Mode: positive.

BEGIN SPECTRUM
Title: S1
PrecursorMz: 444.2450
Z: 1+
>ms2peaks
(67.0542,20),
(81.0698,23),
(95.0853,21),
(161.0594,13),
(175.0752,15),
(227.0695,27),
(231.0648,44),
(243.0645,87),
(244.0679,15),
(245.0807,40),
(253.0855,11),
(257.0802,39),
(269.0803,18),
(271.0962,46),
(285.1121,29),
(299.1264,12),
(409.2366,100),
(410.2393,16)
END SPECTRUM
Low-mass fragments fit 95.0853 C7H11+, 81.0698 C6H9+, 67.0542 C5H7+. No confident formula. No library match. Retention time: 624 s.

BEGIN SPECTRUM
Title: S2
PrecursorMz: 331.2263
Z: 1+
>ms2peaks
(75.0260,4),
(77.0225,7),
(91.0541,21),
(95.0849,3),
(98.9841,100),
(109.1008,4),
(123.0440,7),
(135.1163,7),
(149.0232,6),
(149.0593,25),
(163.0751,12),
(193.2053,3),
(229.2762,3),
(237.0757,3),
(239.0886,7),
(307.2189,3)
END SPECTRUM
Low-mass fragments fit 91.0541 C7H7+, 77.0225 C2H5O3+. Possible markers: 91.0541 (benzyl or tropylium). No confident formula. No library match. Retention time: 625 s.

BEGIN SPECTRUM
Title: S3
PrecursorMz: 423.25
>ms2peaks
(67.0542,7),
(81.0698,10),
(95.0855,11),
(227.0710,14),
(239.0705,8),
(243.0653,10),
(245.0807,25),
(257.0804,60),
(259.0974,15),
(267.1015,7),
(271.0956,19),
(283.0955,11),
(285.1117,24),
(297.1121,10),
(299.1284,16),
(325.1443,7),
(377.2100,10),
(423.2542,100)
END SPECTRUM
Low-mass fragments fit 95.0855 C7H11+, 81.0698 C6H9+, 67.0542 C5H7+. No confident formula. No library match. Retention time: 627 s.

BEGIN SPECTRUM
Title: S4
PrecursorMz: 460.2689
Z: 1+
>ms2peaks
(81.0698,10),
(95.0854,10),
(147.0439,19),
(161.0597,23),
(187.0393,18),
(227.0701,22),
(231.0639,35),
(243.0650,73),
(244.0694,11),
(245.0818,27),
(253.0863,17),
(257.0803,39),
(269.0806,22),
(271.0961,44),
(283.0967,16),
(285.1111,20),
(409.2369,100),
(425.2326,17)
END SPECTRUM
Low-mass fragments fit 95.0854 C7H11+, 81.0698 C6H9+. No confident formula. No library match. Retention time: 629 s.

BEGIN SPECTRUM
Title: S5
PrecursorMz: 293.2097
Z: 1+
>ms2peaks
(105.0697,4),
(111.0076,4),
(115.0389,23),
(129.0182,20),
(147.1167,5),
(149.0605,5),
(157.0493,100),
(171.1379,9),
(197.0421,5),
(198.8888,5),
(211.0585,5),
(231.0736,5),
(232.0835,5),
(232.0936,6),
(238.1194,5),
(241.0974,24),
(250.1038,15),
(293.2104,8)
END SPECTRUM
Low-mass fragments fit 147.1167 C11H15+, 115.0389 C5H7O3+. No confident formula. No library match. Retention time: 630 s.

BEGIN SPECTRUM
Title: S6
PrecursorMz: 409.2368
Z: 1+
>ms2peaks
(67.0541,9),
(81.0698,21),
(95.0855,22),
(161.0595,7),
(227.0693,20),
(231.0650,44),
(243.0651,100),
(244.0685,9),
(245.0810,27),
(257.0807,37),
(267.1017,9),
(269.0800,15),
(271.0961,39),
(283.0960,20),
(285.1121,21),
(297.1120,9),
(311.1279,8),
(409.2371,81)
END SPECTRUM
Low-mass fragments fit 95.0855 C7H11+, 81.0698 C6H9+, 67.0541 C5H7+. No confident formula. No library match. Retention time: 632 s.

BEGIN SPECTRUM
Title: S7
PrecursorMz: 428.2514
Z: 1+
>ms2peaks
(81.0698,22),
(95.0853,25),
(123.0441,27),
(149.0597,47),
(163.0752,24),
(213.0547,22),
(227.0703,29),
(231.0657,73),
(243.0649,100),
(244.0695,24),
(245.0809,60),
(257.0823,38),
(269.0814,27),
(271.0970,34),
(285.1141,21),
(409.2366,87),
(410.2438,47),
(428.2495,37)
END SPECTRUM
Low-mass fragments fit 95.0853 C7H11+, 81.0698 C6H9+. No confident formula. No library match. Retention time: 633 s.

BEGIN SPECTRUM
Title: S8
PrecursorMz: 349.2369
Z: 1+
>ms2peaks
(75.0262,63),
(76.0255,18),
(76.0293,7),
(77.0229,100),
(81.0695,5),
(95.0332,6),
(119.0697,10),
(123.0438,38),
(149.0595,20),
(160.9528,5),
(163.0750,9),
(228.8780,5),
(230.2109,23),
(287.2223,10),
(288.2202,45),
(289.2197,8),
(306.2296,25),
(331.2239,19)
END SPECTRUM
Low-mass fragments fit 119.0697 C5H11O3+, 77.0229 C2H5O3+. No confident formula. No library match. Retention time: 635 s.

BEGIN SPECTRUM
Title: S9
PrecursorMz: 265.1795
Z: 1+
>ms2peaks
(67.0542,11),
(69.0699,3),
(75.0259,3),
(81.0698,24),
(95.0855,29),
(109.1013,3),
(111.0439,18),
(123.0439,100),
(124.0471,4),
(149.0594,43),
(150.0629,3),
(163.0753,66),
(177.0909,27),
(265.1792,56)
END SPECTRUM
Low-mass fragments fit 95.0855 C7H11+, 81.0698 C6H9+, 67.0542 C5H7+. No confident formula. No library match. Retention time: 635 s.

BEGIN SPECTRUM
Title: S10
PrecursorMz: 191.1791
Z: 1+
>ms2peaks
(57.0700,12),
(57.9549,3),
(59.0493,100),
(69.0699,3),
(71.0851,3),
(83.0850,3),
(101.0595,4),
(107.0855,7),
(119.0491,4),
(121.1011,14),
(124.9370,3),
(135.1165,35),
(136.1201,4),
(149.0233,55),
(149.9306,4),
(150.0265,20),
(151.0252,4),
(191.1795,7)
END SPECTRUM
Low-mass fragments fit 135.1165 C10H15+, 121.1011 C9H13+, 107.0855 C8H11+, 57.0700 C4H9+. No confident formula. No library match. Retention time: 637 s.

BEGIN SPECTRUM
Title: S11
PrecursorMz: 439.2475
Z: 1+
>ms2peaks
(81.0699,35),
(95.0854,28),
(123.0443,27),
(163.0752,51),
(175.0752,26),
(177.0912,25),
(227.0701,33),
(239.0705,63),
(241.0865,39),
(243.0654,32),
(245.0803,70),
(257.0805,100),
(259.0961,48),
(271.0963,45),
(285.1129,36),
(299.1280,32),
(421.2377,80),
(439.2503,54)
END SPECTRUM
Low-mass fragments fit 95.0854 C7H11+, 81.0699 C6H9+. No confident formula. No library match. Retention time: 637 s.

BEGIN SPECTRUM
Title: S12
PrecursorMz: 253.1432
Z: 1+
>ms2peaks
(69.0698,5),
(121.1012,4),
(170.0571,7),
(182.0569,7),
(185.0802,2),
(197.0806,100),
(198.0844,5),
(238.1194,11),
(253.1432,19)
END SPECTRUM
No confident formula. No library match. Retention time: 637 s.

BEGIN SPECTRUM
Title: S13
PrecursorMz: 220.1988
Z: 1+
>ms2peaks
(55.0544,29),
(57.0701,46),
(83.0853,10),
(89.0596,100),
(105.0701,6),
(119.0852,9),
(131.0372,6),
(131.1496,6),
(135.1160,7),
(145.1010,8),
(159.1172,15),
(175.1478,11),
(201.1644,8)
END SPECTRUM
C12H27O3+; most likely C12H26O3 as [M+H]+. No structure assigned. Class: Organooxygen compounds. What was isolated is the M+1 isotope of that ion. (p = 0.92). Retention time: 637 s.

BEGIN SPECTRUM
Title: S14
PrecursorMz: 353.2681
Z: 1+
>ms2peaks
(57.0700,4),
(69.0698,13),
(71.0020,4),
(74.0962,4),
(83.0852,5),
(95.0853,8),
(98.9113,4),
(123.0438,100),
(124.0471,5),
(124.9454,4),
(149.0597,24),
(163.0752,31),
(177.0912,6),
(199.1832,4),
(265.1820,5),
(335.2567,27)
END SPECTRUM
Low-mass fragments fit 95.0853 C7H11+, 69.0698 C5H9+. No confident formula. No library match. Retention time: 637 s.

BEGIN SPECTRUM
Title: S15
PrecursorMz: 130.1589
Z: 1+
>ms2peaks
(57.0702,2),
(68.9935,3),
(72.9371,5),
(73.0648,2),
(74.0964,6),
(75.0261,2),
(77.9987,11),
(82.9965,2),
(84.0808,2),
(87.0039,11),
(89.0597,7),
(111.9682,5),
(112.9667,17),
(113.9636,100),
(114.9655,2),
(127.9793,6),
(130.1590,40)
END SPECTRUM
Low-mass fragments fit 74.0964 C4H12N+. No confident formula. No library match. Retention time: 646 s.

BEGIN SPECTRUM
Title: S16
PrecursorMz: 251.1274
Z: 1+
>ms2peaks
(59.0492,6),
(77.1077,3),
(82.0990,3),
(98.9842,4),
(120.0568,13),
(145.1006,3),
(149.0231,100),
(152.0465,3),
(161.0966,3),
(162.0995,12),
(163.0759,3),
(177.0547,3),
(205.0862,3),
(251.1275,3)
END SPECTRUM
Low-mass fragments fit 59.0492 C3H7O+. No confident formula. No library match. Retention time: 647 s.

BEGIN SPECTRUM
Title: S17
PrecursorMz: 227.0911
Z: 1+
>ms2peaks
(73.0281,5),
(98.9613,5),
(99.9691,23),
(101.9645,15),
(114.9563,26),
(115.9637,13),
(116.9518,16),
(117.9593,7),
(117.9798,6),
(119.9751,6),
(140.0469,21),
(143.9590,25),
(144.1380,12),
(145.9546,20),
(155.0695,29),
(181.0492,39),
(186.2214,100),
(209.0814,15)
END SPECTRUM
No confident formula. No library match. Retention time: 657 s.

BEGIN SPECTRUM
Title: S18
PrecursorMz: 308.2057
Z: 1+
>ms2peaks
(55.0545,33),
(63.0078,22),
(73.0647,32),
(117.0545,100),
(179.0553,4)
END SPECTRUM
Low-mass fragments fit 117.0545 C5H9O3+, 55.0545 C4H7+. No confident formula. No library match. Retention time: 657 s.

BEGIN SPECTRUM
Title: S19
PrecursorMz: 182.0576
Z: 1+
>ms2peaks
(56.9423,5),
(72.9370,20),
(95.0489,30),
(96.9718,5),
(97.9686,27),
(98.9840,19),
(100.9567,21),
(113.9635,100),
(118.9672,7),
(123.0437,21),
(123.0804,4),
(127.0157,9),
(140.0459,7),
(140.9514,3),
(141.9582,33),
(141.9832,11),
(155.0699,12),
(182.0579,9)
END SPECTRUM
Likely inorganic or metal-containing ion. A better scan would help confirm this. (p = 0.76). Retention time: 657 s.

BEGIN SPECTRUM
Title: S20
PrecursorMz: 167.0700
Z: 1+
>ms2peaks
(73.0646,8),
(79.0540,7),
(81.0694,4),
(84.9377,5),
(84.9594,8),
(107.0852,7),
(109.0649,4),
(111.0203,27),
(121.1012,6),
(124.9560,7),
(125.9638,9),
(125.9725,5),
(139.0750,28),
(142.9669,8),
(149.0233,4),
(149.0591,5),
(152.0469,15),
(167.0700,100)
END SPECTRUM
Low-mass fragments fit 107.0852 C8H11+, 79.0540 C6H7+. No confident formula. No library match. Retention time: 660 s.

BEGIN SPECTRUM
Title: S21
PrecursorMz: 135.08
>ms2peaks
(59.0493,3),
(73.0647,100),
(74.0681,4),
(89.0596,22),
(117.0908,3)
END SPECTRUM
No confident formula. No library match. Retention time: 667 s.

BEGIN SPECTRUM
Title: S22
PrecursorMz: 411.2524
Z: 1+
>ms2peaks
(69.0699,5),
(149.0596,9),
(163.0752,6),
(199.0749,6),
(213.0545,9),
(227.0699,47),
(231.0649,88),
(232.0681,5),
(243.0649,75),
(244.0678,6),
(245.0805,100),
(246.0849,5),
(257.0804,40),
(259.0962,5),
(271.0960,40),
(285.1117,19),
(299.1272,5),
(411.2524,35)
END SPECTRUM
Low-mass fragments fit 69.0699 C5H9+. No confident formula. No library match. Retention time: 668 s.

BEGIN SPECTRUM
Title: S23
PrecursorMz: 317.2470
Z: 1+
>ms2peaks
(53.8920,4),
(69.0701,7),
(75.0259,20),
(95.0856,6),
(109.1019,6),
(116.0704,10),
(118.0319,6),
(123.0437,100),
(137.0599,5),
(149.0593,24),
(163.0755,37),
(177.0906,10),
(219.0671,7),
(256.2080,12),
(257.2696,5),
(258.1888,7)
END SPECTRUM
Low-mass fragments fit 116.0704 C5H10NO2+, 109.1019 C8H13+, 95.0856 C7H11+, 69.0701 C5H9+. No confident formula. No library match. Retention time: 671 s.

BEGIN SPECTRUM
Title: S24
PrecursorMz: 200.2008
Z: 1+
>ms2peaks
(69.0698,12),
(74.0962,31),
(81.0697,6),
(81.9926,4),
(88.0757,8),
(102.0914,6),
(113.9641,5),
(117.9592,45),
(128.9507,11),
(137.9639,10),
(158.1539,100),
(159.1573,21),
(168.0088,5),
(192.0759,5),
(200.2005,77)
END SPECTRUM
Low-mass fragments fit 88.0757 C4H10NO+, 74.0962 C4H12N+, 69.0698 C5H9+. No confident formula. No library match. Retention time: 677 s.

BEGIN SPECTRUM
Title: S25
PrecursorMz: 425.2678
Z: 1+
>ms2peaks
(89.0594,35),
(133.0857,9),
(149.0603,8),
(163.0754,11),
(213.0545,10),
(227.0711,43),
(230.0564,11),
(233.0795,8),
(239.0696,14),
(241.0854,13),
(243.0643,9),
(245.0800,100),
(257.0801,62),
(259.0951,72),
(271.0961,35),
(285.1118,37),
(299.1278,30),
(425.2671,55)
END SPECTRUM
Low-mass fragments fit 89.0594 C4H9O2+. Possible markers: 89.0594 (polyethylene glycol unit). No confident formula. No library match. Retention time: 686 s.

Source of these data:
The study covers: Bacteria, Fungi
Acquired on: Q Exactive Plus
Study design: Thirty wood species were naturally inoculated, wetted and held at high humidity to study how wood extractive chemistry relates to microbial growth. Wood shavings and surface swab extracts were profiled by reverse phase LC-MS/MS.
Method: reverse phase LC-MS/MS, Q Exactive Plus
Extract: 50% methanol soak
Material: wood shavings extract
Dataset: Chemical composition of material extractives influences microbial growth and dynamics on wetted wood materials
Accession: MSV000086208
